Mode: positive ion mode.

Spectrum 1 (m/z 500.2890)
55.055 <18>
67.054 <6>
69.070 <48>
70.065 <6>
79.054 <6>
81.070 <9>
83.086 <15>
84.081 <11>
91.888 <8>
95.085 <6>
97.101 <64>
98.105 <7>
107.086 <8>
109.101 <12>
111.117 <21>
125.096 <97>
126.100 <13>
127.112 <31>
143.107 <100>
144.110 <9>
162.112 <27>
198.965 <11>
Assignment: Fragments with one fitting formula: 162.112 C7H16NO3+, 143.107 C8H15O2+, 127.112 C8H15O+, 125.096 C8H13O+, 111.117 C8H15+, 109.101 C8H13+, 107.086 C8H11+, 97.101 C7H13+, 95.085 C7H11+, 84.081 C5H10N+, 83.086 C6H11+, 81.070 C6H9+, 79.054 C6H7+, 70.065 C4H8N+, 69.070 C5H9+, 67.054 C5H7+, 55.055 C4H7+. Formula candidates: C22H46NO9S+ (83% of fragment height). Observed at 3.6 min.

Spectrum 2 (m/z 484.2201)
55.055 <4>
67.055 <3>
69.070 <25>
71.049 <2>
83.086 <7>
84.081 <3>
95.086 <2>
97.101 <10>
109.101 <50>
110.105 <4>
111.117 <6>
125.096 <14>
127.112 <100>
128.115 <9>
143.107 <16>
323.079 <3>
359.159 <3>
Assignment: Fragments with one fitting formula: 143.107 C8H15O2+, 127.112 C8H15O+, 125.096 C8H13O+, 111.117 C8H15+, 109.101 C8H13+, 97.101 C7H13+, 83.086 C6H11+, 69.070 C5H9+. Observed at 3.6 min.

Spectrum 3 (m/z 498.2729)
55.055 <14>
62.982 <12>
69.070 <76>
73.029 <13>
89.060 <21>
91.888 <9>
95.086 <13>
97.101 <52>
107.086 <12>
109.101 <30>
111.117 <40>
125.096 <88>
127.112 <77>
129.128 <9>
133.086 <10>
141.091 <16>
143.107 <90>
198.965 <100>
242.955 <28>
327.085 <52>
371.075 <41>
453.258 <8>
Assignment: Fragments with one fitting formula: 143.107 C8H15O2+, 141.091 C8H13O2+, 133.086 C6H13O3+, 129.128 C8H17O+, 127.112 C8H15O+, 125.096 C8H13O+, 111.117 C8H15+, 109.101 C8H13+, 107.086 C8H11+, 97.101 C7H13+, 95.086 C7H11+, 89.060 C4H9O2+, 73.029 C3H5O2+, 69.070 C5H9+, 55.055 C4H7+. Observed at 3.6 min.

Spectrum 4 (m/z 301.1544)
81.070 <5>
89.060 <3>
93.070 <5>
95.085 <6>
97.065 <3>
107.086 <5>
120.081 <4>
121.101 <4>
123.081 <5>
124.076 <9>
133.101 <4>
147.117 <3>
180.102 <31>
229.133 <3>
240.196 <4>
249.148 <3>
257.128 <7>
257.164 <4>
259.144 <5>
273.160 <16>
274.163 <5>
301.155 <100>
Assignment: The ion is C17H21N2O3+. This scan alone may not settle the call. Confidence 0.96. Observed at 3.7 min.
Peak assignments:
81.070: C6H9+
93.070: C7H9+
95.085: C7H11+
97.065: C6H9O+
107.086: C8H11+
120.081: C8H10N+
121.101: C9H13+
123.081: C8H11O+
124.076: C7H10NO+
133.101: C10H13+
147.117: C11H15+
180.102: C10H14NO2+
229.133: C14H17N2O+ loss of C3H4O2
257.128: C15H17N2O2+ loss of C2H4O
257.164: C16H21N2O+ loss of CO2
259.144: C15H19N2O2+ loss of C2H2O
273.160: C16H21N2O2+ loss of CO
301.155: precursor

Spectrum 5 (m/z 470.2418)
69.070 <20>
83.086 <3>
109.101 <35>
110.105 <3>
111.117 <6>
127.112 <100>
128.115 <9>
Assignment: Tentative composition C20H40NO9S+. Another ion of the same compound would help confirm this. Confidence 0.75. Observed at 3.7 min.
Peak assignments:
69.070: C5H9+
109.101: C8H13+
111.117: C8H15+
127.112: C8H15O+

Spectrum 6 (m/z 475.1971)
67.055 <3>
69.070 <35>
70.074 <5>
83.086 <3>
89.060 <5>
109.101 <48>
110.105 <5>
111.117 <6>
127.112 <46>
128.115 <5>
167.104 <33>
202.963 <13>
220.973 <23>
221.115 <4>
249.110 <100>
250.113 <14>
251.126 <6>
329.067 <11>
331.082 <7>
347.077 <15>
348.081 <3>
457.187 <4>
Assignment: Tentative composition C20H36NaO9S+. Confidence 0.76. Observed at 3.7 min.
Peak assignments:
69.070: C5H9+
89.060: C4H9O2+
109.101: C8H13+
111.117: C8H15+
127.112: C8H15O+
167.104: C8H16NaO2+
202.963: C4H4NaO6S+
220.973: C4H6NaO7S+
249.110: C12H18NaO4+
251.126: C12H20NaO4+
329.067: C12H18NaO7S+
331.082: C12H20NaO7S+
347.077: C12H20NaO8S+

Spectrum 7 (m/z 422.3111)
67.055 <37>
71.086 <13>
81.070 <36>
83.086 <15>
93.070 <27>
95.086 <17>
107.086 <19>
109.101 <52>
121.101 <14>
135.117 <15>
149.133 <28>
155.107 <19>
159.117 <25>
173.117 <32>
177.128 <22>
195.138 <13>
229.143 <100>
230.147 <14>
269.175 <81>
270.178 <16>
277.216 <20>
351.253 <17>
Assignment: Probably MG 18:1;O3, C21H40O7, as [M+NH4]+. Confidence 0.73. Observed at 3.7 min.
Peak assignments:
67.055: C5H7+
71.086: C5H11+
81.070: C6H9+
83.086: C6H11+
93.070: C7H9+
95.086: C7H11+
107.086: C8H11+
109.101: C8H13+
121.101: C9H13+
135.117: C10H15+
149.133: C11H17+
155.107: C9H15O2+
159.117: C12H15+
173.117: C9H17O3+
177.128: C12H17O+
195.138: C12H19O2+
229.143: C12H21O4+
277.216: C18H29O2+
351.253: C21H35O4+ loss of H9NO3

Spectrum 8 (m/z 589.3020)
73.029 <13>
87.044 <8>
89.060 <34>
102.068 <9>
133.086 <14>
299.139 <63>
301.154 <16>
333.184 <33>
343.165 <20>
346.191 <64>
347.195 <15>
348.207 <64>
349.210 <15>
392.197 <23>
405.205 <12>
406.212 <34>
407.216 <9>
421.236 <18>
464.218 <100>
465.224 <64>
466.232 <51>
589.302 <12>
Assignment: Ion C33H41N4O6+, likely [M+H]+ of C33H40N4O6; structure open. Confidence 0.75. Observed at 3.7 min.
Ranked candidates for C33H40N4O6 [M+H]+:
CC=C1C(=CC2=NC(=Cc3[nH]c(CC4NC(=O)C(CC)=C4C)c(C)c3CCC(=O)O)C(CCC(=O)O)=C2C)NC(=O)C1C (in silico): 10%
not listed: 90%
Peak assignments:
73.029: C3H5O2+
87.044: C4H7O2+
299.139: C17H19N2O3+
301.154: C17H21N2O3+
333.184: C21H23N3O+•
343.165: C19H23N2O4+
346.191: C22H24N3O+
348.207: C22H26N3O+
392.197: C23H26N3O3+
405.205: C24H27N3O3+•
406.212: C24H28N3O3+
421.236: C25H31N3O3+•
464.218: C26H30N3O5+
589.302: precursor

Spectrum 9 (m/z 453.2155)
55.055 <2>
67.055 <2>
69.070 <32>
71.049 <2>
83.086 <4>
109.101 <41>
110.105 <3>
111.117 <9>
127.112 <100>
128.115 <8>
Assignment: Tentative composition C20H37O9S+. Another ion of the same compound would help confirm this. Confidence 0.75. Observed at 3.7 min.
Peak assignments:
69.070: C5H9+
83.086: C6H11+
109.101: C8H13+
111.117: C8H15+
127.112: C8H15O+

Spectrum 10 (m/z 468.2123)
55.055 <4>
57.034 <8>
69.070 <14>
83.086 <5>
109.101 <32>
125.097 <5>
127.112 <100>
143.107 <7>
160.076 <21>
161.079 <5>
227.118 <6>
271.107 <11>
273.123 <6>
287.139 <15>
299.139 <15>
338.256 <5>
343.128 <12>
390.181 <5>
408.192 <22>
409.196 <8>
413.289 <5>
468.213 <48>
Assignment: Tentative composition C25H30N3O6+. This scan alone may not settle the call. Confidence 0.88. Observed at 3.9 min.
Peak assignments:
55.055: C4H7+
57.034: C3H5O+
69.070: C5H9+
83.086: C6H11+
109.101: C8H13+
125.097: C8H13O+
127.112: C8H15O+
143.107: C8H15O2+
160.076: C10H10NO+
227.118: C14H15N2O+
271.107: C15H15N2O3+
273.123: C15H17N2O3+
287.139: C16H19N2O3+
299.139: C17H19N2O3+
390.181: C23H24N3O3+ loss of C2H6O3
408.192: C23H26N3O4+ loss of C2H4O2
468.213: precursor

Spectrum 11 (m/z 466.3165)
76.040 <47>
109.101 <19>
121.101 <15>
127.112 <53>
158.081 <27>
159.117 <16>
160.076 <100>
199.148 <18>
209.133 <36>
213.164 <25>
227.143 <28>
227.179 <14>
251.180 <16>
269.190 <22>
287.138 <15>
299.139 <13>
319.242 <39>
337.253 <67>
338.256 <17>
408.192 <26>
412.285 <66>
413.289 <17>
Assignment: [M+H]+ of C26H43NO6; best candidate, uncertain: glycocholic acid, CC(CCC(=O)NCC(=O)O)C1CCC2C3C(O)CC4CC(O)CCC4(C)C3CC(O)C12C. Confidence 0.66. Observed at 3.9 min.
Ranked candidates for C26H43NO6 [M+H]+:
glycocholic acid, CC(CCC(=O)NCC(=O)O)C1CCC2C3C(O)CC4CC(O)CCC4(C)C3CC(O)C12C: 66%
CC(CCC(=O)NCC(=O)O)C1CCC2C3(O)CCC4CC(O)CCC4(C)C3CC(O)C12C: 8%
not listed: 26%
Peak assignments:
76.040: C2H6NO2+
109.101: C8H13+
121.101: C9H13+
127.112: C8H15O+
158.081: C7H12NO3+
159.117: C12H15+
160.076: C10H10NO+
199.148: C15H19+
209.133: C16H17+
213.164: C16H21+
227.143: C16H19O+
227.179: C17H23+
251.180: C19H23+
319.242: C24H31+
337.253: C24H33O+
412.285: C26H38NO3+ loss of 3 H2O

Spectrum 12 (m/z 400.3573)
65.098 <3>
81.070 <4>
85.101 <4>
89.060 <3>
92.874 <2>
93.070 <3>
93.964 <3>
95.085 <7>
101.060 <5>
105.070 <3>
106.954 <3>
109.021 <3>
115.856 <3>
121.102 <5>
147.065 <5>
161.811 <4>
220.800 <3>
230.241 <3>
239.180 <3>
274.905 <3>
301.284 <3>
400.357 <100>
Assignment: Tentative composition C27H46NO+. This scan alone may not settle the call. Observed at 3.9 min.

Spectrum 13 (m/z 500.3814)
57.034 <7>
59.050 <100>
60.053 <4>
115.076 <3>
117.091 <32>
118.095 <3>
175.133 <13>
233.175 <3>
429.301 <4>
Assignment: Likely PPG (8), CC(O)COC(C)COC(C)COC(C)COC(C)COC(C)COC(C)COC(C)CO (C24H50O9, [M+NH4]+). Confidence 0.72. Observed at 4.0 min.
Ranked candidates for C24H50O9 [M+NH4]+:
PPG (8), CC(O)COC(C)COC(C)COC(C)COC(C)COC(C)COC(C)COC(C)CO: 72%
CC(O)COC(C)COC(C)COC(C)COCC(C)OCC(C)OCC(C)OCC(C)O: 6%
not listed: 22%
Peak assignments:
57.034: C3H5O+
59.050: C3H7O+
117.091: C6H13O2+
175.133: C9H19O3+

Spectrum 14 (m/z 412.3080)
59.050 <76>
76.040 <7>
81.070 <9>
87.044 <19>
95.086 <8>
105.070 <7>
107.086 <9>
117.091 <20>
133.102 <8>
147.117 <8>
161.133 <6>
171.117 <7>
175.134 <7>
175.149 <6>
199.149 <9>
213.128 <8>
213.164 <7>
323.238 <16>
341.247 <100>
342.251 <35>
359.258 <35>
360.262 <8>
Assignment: Fragments with one fitting formula: 171.117 C13H15+, 161.133 C12H17+, 147.117 C11H15+, 133.102 C10H13+, 117.091 C6H13O2+, 107.086 C8H11+, 105.070 C8H9+, 95.086 C7H11+, 87.044 C4H7O2+, 81.070 C6H9+, 76.040 C2H6NO2+, 59.050 C3H7O+. Observed at 4.0 min.

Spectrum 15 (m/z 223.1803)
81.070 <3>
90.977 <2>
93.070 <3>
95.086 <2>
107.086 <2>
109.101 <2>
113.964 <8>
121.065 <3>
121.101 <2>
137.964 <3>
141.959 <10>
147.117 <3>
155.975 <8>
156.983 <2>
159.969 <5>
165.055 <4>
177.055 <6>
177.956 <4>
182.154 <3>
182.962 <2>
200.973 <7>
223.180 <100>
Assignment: Tentative composition C13H23N2O+. The call may need more than this one scan. Observed at 4.0 min.

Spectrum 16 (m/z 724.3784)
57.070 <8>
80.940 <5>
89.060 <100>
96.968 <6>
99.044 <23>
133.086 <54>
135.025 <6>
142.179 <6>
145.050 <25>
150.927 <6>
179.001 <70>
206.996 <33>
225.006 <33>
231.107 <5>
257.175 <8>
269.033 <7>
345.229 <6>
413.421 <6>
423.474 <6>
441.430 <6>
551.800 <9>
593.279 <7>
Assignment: Fragments with one fitting formula: 145.050 C6H9O4+, 133.086 C6H13O3+, 99.044 C5H7O2+, 89.060 C4H9O2+, 57.070 C4H9+. Observed at 4.0 min.

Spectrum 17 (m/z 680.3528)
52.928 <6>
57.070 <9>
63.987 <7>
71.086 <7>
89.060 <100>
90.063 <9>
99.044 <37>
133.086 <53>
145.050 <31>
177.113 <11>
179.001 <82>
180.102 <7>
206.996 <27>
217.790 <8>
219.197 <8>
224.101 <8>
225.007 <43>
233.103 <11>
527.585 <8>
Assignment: Fragments with one fitting formula: 145.050 C6H9O4+, 133.086 C6H13O3+, 99.044 C5H7O2+, 89.060 C4H9O2+, 71.086 C5H11+, 57.070 C4H9+. Observed at 4.0 min.

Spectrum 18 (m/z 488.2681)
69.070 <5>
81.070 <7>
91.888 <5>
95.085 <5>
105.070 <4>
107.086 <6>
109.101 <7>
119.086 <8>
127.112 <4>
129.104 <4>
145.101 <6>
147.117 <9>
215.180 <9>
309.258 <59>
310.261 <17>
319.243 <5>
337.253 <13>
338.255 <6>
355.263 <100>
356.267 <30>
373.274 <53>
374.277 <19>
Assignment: Ion C24H42NO7S+, likely [M+NH4]+ of C24H38O7S; structure open. Observed at 4.1 min.

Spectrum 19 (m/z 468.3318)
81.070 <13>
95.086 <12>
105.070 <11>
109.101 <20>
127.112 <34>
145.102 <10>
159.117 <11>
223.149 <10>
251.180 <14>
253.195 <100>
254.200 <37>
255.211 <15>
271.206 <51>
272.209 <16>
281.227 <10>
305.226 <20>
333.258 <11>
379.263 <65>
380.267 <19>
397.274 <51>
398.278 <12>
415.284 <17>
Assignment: Ion C26H46NO6+, likely [M+NH4]+ of C26H42O6; structure open. Confidence 0.83. Observed at 4.2 min.
Peak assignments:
81.070: C6H9+
95.086: C7H11+
105.070: C8H9+
109.101: C8H13+
127.112: C8H15O+
145.102: C11H13+
159.117: C12H15+
223.149: C17H19+
251.180: C19H23+
253.195: C19H25+
255.211: C19H27+
305.226: C23H29+
333.258: C25H33+
379.263: C26H35O2+ loss of H11NO4
397.274: C26H37O3+ loss of H9NO3
415.284: C26H39O4+ loss of 2 H2O + NH3

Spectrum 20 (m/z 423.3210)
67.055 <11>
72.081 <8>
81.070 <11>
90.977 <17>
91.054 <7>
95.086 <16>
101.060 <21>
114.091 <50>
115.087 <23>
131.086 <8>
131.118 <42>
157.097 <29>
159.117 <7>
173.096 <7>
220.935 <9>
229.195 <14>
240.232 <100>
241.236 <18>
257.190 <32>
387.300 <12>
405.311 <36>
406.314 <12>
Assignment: Ion C24H43N2O4+, likely [M+H]+ of C24H42N2O4; structure open. Confidence 0.84. Observed at 4.2 min.
Peak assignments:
67.055: C5H7+
72.081: C4H10N+
81.070: C6H9+
91.054: C7H7+
95.086: C7H11+
101.060: C5H9O2+
114.091: C6H12NO+
115.087: C5H11N2O+
131.086: C10H11+
131.118: C6H15N2O+
157.097: C7H13N2O2+
159.117: C12H15+
173.096: C12H13O+
229.195: C17H25+
240.232: C15H30NO+
405.311: C24H41N2O3+ loss of H2O

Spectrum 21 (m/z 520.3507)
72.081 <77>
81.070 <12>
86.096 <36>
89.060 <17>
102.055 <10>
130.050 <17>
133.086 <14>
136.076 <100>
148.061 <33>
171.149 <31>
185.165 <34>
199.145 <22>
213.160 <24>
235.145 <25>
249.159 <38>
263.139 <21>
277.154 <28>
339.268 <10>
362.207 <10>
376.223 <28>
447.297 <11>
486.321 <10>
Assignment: Fragments with one fitting formula: 171.149 C9H19N2O+, 148.061 C5H10NO4+, 136.076 C8H10NO+, 133.086 C6H13O3+, 130.050 C5H8NO3+, 102.055 C4H8NO2+, 89.060 C4H9O2+, 86.096 C5H12N+, 81.070 C6H9+, 72.081 C4H10N+. Observed at 4.3 min.

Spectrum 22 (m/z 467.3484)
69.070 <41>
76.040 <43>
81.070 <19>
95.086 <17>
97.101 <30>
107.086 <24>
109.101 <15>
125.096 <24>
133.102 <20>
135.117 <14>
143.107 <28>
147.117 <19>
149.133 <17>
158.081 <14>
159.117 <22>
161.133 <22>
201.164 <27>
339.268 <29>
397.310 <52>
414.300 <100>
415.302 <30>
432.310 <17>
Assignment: Likely Glycoursodeoxycholic acid, CC(CCC(=O)NCC(=O)O)C1CCC2C3C(O)CC4CC(O)CCC4(C)C3CCC12C or a close isomer (C26H43NO5, [M+NH4]+). Confidence 0.78. Observed at 4.4 min.
Peak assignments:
69.070: C5H9+
76.040: C2H6NO2+
81.070: C6H9+
95.086: C7H11+
97.101: C7H13+
107.086: C8H11+
109.101: C8H13+
125.096: C8H13O+
133.102: C10H13+
135.117: C10H15+
143.107: C8H15O2+
147.117: C11H15+
149.133: C11H17+
158.081: C7H12NO3+
159.117: C12H15+
161.133: C12H17+
201.164: C15H21+
339.268: C24H35O+
414.300: C26H40NO3+ loss of 2 H2O + NH3
432.310: C26H42NO4+ loss of H2O + NH3

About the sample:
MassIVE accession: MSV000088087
